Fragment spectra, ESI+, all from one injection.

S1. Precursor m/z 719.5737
184.0723 = 2
321.2090 = 3
351.2278 = 8 C22H32NaO2+
719.5731 = 100 C49H76NaO2+ precursor
-> Likely the lipid CE 22:6 (C49H76O2, [M+Na]+). Another ion of the same compound would help confirm this. Confidence 0.72. RT = 632 s

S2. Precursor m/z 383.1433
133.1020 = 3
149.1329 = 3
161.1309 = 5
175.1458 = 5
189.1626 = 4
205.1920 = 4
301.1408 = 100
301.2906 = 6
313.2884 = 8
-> Tentative composition C20H24NaO6+. Confidence 0.62. RT = 687 s

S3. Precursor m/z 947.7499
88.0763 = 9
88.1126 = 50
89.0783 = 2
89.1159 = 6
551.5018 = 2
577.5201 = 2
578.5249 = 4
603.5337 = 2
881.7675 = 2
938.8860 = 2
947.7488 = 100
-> Composition C59H104KO6+; not identified further. Another ion of the same compound would help confirm this. RT = 633 s

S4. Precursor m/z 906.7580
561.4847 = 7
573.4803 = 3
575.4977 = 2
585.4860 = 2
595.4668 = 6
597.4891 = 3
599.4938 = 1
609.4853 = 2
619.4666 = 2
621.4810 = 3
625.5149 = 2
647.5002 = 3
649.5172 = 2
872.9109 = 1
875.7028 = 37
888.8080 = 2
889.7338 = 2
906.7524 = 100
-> Tentative composition C58H100NO6+. RT = 600 s

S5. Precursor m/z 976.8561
263.2328 = 1
265.2527 = 1 C18H33O+
267.2674 = 4 C18H35O+
339.2885 = 2 C21H39O3+
341.3130 = 1
577.5175 = 2 C37H69O4+
579.5385 = 4 C37H71O4+
599.5036 = 5
601.5129 = 3
603.5325 = 27 C39H71O4+
605.5490 = 9 C39H73O4+
627.5334 = 10
629.5530 = 11 C41H73O4+
631.5662 = 9 C41H75O4+
633.5764 = 2 C41H77O4+
655.5739 = 3
675.5566 = 13 C42H75O6+
677.5669 = 27 C42H77O6+
679.5856 = 8 C42H79O6+
703.5947 = 2
973.7288 = 4
976.8523 = 100 C60H114NO8+ precursor
-> Tentative composition C60H114NO8+. RT = 643 s

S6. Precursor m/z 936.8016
293.2239 = 2 C22H29+
311.2386 = 1 C22H31O+
313.2531 = 2 C22H33O+
327.2897 = 1 C20H39O3+
575.5026 = 1 C37H67O4+
577.5197 = 1 C37H69O4+
589.5227 = 7
591.5342 = 21 C38H71O4+
603.5334 = 2 C39H71O4+
605.5536 = 1
614.6140 = 1
615.5372 = 2
617.5549 = 1
621.5008 = 1
623.5068 = 1 C41H67O4+
625.5231 = 1 C41H69O4+
632.6350 = 3 C42H82NO2+
635.5006 = 1
637.5182 = 5 C42H69O4+
639.5328 = 1 C42H71O4+
647.5033 = 1
649.5212 = 6 C43H69O4+
651.5267 = 1
663.5427 = 2
673.5080 = 1
853.7182 = 1
854.7313 = 5 C58H96NO3+ (C2H10O3 lost)
879.7415 = 3 C57H99O6+ (C3H7N lost)
918.8698 = 4
919.7776 = 6 C60H103O6+ (NH3 lost)
929.7601 = 23
936.8053 = 100 C60H106NO6+ precursor
-> Composition C60H106NO6+; not identified further. Likely class: Glycerolipids. Confidence 0.98. RT = 622 s

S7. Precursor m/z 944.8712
573.4888 = 3 C37H65O4+
575.5039 = 4 C37H67O4+
577.5161 = 1 C37H69O4+
587.5065 = 1 C38H67O4+
601.5178 = 7 C39H69O4+
603.5358 = 9 C39H71O4+
615.5319 = 1
631.5659 = 1 C41H75O4+
643.5652 = 2 C42H75O4+
644.5734 = 1
645.5809 = 21 C42H77O4+
647.5964 = 12 C42H79O4+
649.6135 = 2 C42H81O4+
659.5995 = 1 C43H79O4+
671.5963 = 6 C44H79O4+
673.6151 = 2 C44H81O4+
857.7416 = 5
886.7922 = 3
926.9270 = 1
927.8376 = 3 C60H111O6+ (NH3 lost)
944.8635 = 100 C60H114NO6+ precursor
-> Tentative composition C60H114NO6+. Confidence 0.54. RT = 661 s

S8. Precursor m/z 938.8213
135.1200 = 1
203.1809 = 1 C15H23+
313.2510 = 1 C22H33O+
339.2922 = 1
577.5199 = 2 C37H69O4+
589.5201 = 1 C38H69O4+
591.5336 = 13 C38H71O4+
593.5424 = 1
603.5376 = 1
605.5418 = 1
617.5482 = 7 C40H73O4+
619.5546 = 1
623.5035 = 3 C41H67O4+
625.5168 = 1 C41H69O4+
634.6456 = 1 C42H84NO2+
634.6645 = 1
637.5202 = 1 C42H69O4+
639.5359 = 5 C42H71O4+
641.5519 = 1 C42H73O4+
651.5370 = 4 C43H71O4+
652.5351 = 1
652.6676 = 1
653.5463 = 1 C43H73O4+
656.5538 = 1
665.5445 = 2 C44H73O4+
856.7477 = 7 C58H98NO3+ (C2H10O3 lost)
920.8707 = 3
921.7802 = 5
938.8187 = 100 C60H108NO6+ precursor
-> Tentative composition C60H108NO6+. Likely class: Glycerolipids. Confidence 0.79. RT = 633 s

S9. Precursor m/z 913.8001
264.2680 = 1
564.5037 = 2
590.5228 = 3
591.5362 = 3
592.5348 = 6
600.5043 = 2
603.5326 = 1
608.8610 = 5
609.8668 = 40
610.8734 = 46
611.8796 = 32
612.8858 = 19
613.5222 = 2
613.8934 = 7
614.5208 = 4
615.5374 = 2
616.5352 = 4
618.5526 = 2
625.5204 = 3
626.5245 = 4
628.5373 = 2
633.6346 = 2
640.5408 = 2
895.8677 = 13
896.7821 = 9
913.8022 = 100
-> Tentative composition C58H106NO6+. The selected precursor is its M+1 isotope peak. RT = 625 s

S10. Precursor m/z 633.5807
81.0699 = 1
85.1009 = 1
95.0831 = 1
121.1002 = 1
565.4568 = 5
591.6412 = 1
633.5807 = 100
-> Tentative composition C41H77O4+. RT = 677 s

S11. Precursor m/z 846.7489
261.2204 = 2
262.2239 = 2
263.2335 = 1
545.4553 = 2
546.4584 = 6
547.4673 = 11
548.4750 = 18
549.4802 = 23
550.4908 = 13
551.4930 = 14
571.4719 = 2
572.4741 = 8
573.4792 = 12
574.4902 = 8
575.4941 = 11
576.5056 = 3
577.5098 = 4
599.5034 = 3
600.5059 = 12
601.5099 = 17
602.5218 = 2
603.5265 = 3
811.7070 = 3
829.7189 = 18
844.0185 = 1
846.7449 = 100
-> Tentative composition C53H98NO6+. The selected precursor is its M+2 isotope peak. Confidence 0.84. RT = 599 s

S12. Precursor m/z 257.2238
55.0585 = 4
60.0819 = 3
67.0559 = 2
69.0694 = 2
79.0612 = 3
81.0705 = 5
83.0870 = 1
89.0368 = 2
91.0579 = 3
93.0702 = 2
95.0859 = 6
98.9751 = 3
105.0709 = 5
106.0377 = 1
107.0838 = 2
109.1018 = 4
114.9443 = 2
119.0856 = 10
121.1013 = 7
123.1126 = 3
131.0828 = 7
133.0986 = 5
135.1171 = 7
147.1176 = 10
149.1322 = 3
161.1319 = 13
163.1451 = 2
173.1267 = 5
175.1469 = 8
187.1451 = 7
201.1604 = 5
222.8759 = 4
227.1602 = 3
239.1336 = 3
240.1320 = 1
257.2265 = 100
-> Precursor loses C4H8 to 201.1604. Small ions: 161.1319 C12H17+, 149.1322 C11H17+, 135.1171 C10H15+, 121.1013 C9H13+, 109.1018 C8H13+, 95.0859 C7H11+, 93.0702 C7H9+, 81.0705 C6H9+, 69.0694 C5H9+, 60.0819 C3H10N+. Ranked ion formulas (unconfirmed): C14H29N2O2+, score 0.21. RT = 633 s

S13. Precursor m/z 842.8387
184.0710 = 1
236.2371 = 4 C16H30N+
250.2532 = 1 C17H32N+
264.2680 = 13 C18H34N+
364.3543 = 2 C24H46NO+
392.3963 = 2
528.4974 = 1
529.4965 = 1 C36H65O2+
530.4858 = 1
558.5560 = 1 C38H72NO+
572.5593 = 1
586.5906 = 12 C40H76NO+
600.5043 = 1
614.6170 = 3
614.6580 = 1 C43H84N+
842.8298 = 100 C56H108NO3+ precursor
-> Tentatively the lipid Cer 56:3;O2 (C56H107NO3, [M+H]+). Confidence 0.61. RT = 624 s

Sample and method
Preparation in this study: Serum lipid extraction.
Method: LC-QTOF positive mode
Run type: pooled QC
Project: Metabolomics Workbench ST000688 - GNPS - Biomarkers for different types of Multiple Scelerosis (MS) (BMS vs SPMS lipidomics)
